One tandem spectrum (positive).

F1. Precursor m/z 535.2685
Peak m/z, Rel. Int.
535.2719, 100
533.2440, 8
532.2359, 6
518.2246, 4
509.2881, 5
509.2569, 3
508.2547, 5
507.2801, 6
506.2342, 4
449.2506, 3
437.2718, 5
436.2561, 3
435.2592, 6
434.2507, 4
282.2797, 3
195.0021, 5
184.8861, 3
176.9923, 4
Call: Ion formula probably C32H39O7+. This ion alone may not settle the call. Elutes at 535 s.

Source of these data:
Species: Kyphosus hawaiiensis
Instrument: maXis
Preparation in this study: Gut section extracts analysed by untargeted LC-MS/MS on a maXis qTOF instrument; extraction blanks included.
Material: hindgut
Setting: farmed
Treatment: Sargassum diet
Study: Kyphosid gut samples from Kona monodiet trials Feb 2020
